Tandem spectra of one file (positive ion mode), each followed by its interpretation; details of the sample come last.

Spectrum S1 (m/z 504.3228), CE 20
263.0381:31, 263.0524:19, 319.0948:18, 319.1074:52 [C17H20O4P+], 319.1276:34, 375.1706:100 [C21H28O4P+], 376.1870:18, 431.2343:47 [C25H36O4P+ loss of C4H11N], 487.2810:17, 489.2915:14
Best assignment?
Best ion formula, uncertain: C29H47NO4P+. Confidence 0.55. Eluted at 1.8 min.
Structure candidates for C29H43O4P [M+NH4]+, most likely first: CC(C)(C)c1cc2c(c(C(C)(C)C)c1)OP(=O)(O)Oc1c(cc(C(C)(C)C)cc1C(C)(C)C)C2, p=0.45; none of these, p=0.55

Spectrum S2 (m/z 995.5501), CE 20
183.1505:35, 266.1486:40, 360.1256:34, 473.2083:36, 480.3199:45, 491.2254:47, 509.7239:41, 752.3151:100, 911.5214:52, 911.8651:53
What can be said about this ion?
Reads as multiply charged ion. This ion alone may not settle the call. Confidence 0.90. The spectrum may be mixed. Eluted at 1.8 min.

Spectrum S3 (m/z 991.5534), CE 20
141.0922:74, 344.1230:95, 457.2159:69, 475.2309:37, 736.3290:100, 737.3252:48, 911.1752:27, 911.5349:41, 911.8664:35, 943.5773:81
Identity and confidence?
Reads as multiply charged ion. This ion alone may not settle the call. Confidence 0.90. The spectrum may be mixed. Eluted at 2.0 min.

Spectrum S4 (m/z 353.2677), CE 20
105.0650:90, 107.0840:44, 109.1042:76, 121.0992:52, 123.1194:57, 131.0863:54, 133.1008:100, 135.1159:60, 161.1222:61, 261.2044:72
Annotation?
Best ion formula, uncertain: C21H37O4+. Much of the strong signal is not assigned to this ion. Eluted at 2.0 min.

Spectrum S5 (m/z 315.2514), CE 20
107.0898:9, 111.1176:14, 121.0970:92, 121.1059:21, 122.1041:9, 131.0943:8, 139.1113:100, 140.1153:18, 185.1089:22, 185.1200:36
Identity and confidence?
The ion is C18H35O4+. A better scan would help confirm this. Much of the strong signal is not assigned to this ion. Eluted at 2.3 min.

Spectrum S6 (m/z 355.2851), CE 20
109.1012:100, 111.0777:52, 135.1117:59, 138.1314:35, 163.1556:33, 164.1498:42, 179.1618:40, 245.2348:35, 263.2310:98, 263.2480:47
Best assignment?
The ion is C21H39O4+. A better scan would help confirm this. Much of the strong signal is not assigned to this ion. Eluted at 2.3 min.

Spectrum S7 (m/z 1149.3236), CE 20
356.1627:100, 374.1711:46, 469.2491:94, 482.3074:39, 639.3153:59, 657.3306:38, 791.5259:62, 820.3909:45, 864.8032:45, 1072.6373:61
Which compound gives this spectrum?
Reads as multiply charged ion. This ion alone may not settle the call. Confidence 0.90. The spectrum may be mixed. Eluted at 2.5 min.

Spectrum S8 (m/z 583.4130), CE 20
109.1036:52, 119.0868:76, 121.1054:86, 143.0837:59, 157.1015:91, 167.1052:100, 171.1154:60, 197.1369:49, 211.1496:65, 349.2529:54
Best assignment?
Best ion formula, uncertain: C40H55O3+. Much of the strong signal is not assigned to this ion. Eluted at 2.6 min.

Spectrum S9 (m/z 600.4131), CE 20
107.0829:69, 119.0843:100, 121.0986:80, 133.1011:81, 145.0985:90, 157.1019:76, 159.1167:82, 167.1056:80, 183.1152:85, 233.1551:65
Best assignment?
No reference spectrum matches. No formula scored well. Fragments with one fitting formula: 157.1019 C12H13+. Eluted at 2.6 min.

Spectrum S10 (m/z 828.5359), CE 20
184.0161:3, 184.0749:100, 185.0673:25 [C5H13O7+], 333.2035:1, 502.3382:1, 551.2917:2, 552.2697:5, 627.8155:1, 768.5363:2, 828.5366:64 [precursor]
Best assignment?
Best ion formula, uncertain: C44H79NO11P+. A better scan would help confirm this. Confidence 0.72. Eluted at 2.6 min.
Structure candidates for C44H78NO11P [M+H]+, most likely first: CCCCCC=CCC1C(=CC2OC2CCCC(=O)OC(COC(=O)CCCCCCCCCCCCCCC)COP(=O)([O-])OCC[N+](C)(C)C)C(=O)CC1O, p=0.29; none of these, p=0.71

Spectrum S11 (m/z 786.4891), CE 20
249.1866:14 [C16H25O2+], 277.1780:100 [C17H25O3+], 278.1768:31 [C16H24NO3+], 613.4228:14 [C34H62O7P+], 613.4505:52, 614.4613:14 [C34H64NO8+], 645.4704:61, 646.4463:15, 646.4842:24, 786.4930:26 [precursor]
Which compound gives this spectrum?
Best ion formula, uncertain: C41H73NO11P+. Confidence 0.51. Eluted at 2.6 min.
Structure candidates for C41H72NO11P [M+H]+, most likely first: CCCCCC=CCC=CCCCCCCCC(=O)OC(COC(=O)CC=CCC1C(O)CC(O)C1C=CC(O)CCCCC)COP(=O)(O)OCCN, p=0.06; CCCCCCC=CCCCCCCCC(=O)OCC(COP(=O)(O)OCCN)OC(=O)CCCC=CCC1C(O)CC(=O)C1C=CC(O)CCCCC, p=0.04; CCCCCC=CCC=CCCCCCCCC(=O)OCC(COP(=O)(O)OCCN)OC(=O)CC=CCC1C(O)CC(O)C1C=CC(O)CCCCC, p=0.04; CCC=CCC(O)C=CC1C2CC(OO2)C1CC=CCCCC(=O)OC(COC(=O)CCCCCCCCCCCCCCC)COP(=O)(O)OCCN, p=0.04; none of these, p=0.82

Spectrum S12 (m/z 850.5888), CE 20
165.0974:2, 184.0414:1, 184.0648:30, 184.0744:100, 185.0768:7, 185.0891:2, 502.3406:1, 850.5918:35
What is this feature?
Likely the lipid PC 40:6;O (C48H84NO9P, [M+H]+). A better scan would help confirm this. Confidence 0.75. Eluted at 3.1 min.

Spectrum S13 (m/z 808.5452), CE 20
147.1171:10 [C11H15+], 331.2565:12, 331.2723:11, 333.2776:8 [C22H37O2+], 387.2927:48, 388.2991:7, 667.5281:100, 668.5309:62, 669.5272:11, 808.5463:39 [precursor]
What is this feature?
Best ion formula, uncertain: C45H79NO9P+. Likely class: Glycerophospholipids. A better scan would help confirm this. Confidence 0.82. Eluted at 3.1 min.

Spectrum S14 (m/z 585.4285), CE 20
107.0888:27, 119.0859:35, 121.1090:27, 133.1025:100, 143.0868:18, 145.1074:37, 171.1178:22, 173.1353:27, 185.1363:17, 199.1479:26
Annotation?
Best ion formula, uncertain: C40H57O3+. Much of the strong signal is not assigned to this ion. Eluted at 3.1 min.

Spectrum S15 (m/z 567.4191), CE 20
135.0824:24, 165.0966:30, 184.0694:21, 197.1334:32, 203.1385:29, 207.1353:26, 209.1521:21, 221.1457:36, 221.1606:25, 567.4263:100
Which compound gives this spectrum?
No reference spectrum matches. No formula scored well. Eluted at 3.1 min.

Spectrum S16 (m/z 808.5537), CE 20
331.2572:33, 333.2451:16, 335.2554:100 [C21H35O3+], 336.2515:26 [C20H34NO3+], 351.2637:24 [C18H40O4P+], 387.2918:37, 405.2784:18, 611.4623:21, 667.5278:37, 669.5316:26
Which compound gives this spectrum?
Likely the lipid PE 40:6;O (C45H78NO9P, [M+H]+). A better scan would help confirm this. Confidence 0.77. Eluted at 3.2 min.

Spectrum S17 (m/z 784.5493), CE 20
121.1024:7, 143.0774:10, 175.1514:11, 331.2614:26 [C22H35O2+], 332.2699:8, 387.2894:59 [C25H39O3+], 388.2845:7 [C24H38NO3+], 643.5286:100 [C41H71O5+], 644.5386:42 [C37H75NO5P+], 784.5515:32 [precursor]
Identity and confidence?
Likely formula C43H78NO9P ([M+H]+, ion C43H79NO9P+). Confidence 0.80. Eluted at 3.2 min.

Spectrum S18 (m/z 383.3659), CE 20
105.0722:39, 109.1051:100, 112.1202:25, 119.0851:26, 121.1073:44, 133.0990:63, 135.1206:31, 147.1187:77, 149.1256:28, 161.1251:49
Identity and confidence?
Best ion formula, uncertain: C28H47+. Much of the strong signal is not assigned to this ion. Eluted at 3.3 min.

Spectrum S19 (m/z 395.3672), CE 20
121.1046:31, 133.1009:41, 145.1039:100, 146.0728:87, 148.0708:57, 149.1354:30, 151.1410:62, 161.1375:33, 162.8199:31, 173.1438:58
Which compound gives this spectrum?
The ion is C29H47+. A better scan would help confirm this. Much of the strong signal is not assigned to this ion. Eluted at 3.3 min.

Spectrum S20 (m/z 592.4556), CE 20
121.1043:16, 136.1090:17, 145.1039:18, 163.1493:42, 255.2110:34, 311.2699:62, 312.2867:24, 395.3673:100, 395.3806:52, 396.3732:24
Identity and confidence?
Best ion formula, uncertain: C35H62NO6+. Eluted at 3.3 min.

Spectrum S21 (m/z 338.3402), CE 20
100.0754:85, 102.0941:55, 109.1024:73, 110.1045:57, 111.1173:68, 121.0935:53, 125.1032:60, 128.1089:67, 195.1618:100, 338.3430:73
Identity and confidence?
The ion is C22H44NO+. A better scan would help confirm this. Much of the strong signal is not assigned to this ion. Eluted at 3.3 min.

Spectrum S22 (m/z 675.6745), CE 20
121.0968:7, 177.1694:6, 303.3031:8, 321.3157:14 [C22H41O+], 322.3113:6 [C21H40NO+], 338.3404:100 [C22H44NO+], 339.3309:10, 339.3441:23, 339.7048:9, 340.3529:6
What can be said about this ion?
A weak lead: FA 22:1 amide, C22H43NO, [2M+H]+. This ion alone may not settle the call. Confidence 0.60. Eluted at 3.3 min.

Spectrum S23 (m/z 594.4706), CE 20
109.1025:7 [C8H13+], 121.1035:8, 123.1163:8 [C9H15+], 135.1232:7, 147.1132:14, 147.1218:7, 161.1305:17, 203.1788:9 [C15H23+], 397.3817:100 [C29H49+], 398.3854:34
Annotation?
[M+NH4]+ of C35H60O6; probably Daucosterol, CCC(CCC(C)C1CCC2C3CC=C4CC(OC5OC(CO)C(O)C(O)C5O)CCC4(C)C3CCC12C)C(C)C or a near isomer. Likely class: Steroids and steroid derivatives. A better scan would help confirm this. Confidence 0.83. Eluted at 3.4 min.
Structure candidates for C35H60O6 [M+NH4]+, most likely first: Daucosterol, CCC(CCC(C)C1CCC2C3CC=C4CC(OC5OC(CO)C(O)C(O)C5O)CCC4(C)C3CCC12C)C(C)C, p=0.23; CCC(CCC(C)C1CCC2C3CC=C4CC(OC5OC(O)C(O)C(O)C5CO)CCC4(C)C3CCC12C)C(C)C, p=0.05; none of these, p=0.72

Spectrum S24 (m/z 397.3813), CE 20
105.0698:55 [C8H9+], 109.1036:54, 119.0857:55 [C9H11+], 121.0985:31, 133.1004:36 [C10H13+], 135.1188:42, 147.1165:100 [C11H15+], 161.1374:51, 175.1486:52 [C13H19+], 397.3850:40 [precursor]
Identity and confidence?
Best ion formula, uncertain: C29H49+. May be an in-source fragment. Confidence 0.81. Eluted at 3.4 min.

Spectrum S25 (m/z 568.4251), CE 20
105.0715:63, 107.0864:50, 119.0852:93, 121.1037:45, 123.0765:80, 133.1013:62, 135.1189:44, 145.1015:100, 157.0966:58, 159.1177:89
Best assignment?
Best ion formula, uncertain: C40H55O2+. What was isolated is the M+1 isotope of that ion. Confidence 0.84. Eluted at 3.5 min.

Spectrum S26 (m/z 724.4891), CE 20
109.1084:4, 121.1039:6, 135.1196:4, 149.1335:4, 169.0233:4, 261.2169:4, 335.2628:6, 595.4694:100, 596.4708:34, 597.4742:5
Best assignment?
The ion is C40H71NO8P+. Eluted at 3.5 min.

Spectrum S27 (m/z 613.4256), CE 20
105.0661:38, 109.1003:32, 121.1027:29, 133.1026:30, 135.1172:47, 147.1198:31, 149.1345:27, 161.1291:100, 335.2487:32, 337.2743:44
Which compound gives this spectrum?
Best ion formula, uncertain: C41H57O4+. A better scan would help confirm this. Eluted at 3.5 min.

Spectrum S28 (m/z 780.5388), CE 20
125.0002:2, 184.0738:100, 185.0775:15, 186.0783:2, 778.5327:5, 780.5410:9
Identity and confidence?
Likely the lipid PC 36:6 (C44H76NO8P, [M+H]+). What was isolated is the M+2 isotope of that ion. Confidence 0.74. Eluted at 3.6 min.

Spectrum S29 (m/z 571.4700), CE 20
107.0868:64 [C8H11+], 109.1023:100 [C8H13+], 121.1018:69, 131.0852:26 [C10H11+], 133.1035:32, 159.1187:25, 173.1302:19, 239.2410:50, 240.2416:25, 571.4683:34 [precursor]
Annotation?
Best ion formula, uncertain: C37H63O4+. A better scan would help confirm this. Confidence 0.78. Eluted at 3.6 min.

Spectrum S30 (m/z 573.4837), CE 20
107.0869:9 [C8H11+], 109.1024:13 [C8H13+], 117.0719:8, 121.1008:6, 121.1059:3, 123.1180:4 [C9H15+], 135.1157:12 [C10H15+], 149.1328:5 [C11H17+], 239.2417:5, 573.4856:100 [precursor]
Identity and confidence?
Best ion formula, uncertain: C37H65O4+. A better scan would help confirm this. Confidence 0.81. Eluted at 3.6 min.

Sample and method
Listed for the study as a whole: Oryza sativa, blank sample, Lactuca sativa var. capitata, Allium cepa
Instrument: Waters Xevo G2 Q-Tof
Run details: tissue: leaf, stem; growth med: soil (promix and vermiculite); organism: Lactuca sativa var. crispa
Project: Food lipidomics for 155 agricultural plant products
